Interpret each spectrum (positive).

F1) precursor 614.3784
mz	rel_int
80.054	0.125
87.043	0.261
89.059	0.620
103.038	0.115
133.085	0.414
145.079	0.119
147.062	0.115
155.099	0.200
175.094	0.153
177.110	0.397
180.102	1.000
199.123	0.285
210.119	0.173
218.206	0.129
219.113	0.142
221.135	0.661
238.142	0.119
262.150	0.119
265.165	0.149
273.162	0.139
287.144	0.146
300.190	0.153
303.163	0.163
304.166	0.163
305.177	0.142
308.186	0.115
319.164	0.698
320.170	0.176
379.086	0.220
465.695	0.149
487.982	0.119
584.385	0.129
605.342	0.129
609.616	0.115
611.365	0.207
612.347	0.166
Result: Ion formula probably C32H57NO8P+. A better scan would help confirm this. Retention 4.1 min.

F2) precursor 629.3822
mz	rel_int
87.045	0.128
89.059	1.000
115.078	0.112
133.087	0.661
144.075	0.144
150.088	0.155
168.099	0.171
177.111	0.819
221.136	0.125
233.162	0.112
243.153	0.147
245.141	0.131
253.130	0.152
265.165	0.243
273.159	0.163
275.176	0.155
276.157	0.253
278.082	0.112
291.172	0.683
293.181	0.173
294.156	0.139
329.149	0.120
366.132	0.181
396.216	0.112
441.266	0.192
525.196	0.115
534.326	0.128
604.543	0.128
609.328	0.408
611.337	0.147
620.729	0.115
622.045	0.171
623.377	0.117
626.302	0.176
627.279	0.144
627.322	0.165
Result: Low-mass fragments fit 144.075 C5H10N3O2+, 133.087 C6H13O3+, 89.059 C4H9O2+, 87.045 C4H7O2+. Retention 4.0 min.

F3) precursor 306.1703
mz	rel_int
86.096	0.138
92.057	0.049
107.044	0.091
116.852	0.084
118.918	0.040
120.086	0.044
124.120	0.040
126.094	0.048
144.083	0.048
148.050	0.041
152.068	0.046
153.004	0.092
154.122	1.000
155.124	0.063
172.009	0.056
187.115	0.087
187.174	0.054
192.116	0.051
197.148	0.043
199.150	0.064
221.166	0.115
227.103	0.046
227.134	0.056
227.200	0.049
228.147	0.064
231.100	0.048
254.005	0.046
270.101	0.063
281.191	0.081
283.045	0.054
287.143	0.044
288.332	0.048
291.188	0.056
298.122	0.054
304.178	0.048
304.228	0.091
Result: Ion C17H24NO4+, likely [M+H]+ of C17H23NO4; structure open. Retention 4.1 min.
Peak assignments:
- 231.100 = C14H15O3+ loss of C3H9NO
- 154.122 = C9H16NO+ loss of C8H8O3
- 86.096 = C5H12N+

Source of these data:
Source: Homo sapiens
Acquired on: maXis
Study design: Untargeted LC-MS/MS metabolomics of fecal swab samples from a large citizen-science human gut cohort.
Material: feces
Extract: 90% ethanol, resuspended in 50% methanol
Data set: AmericanGut3K dataset
Keywords: Fecal
Accession: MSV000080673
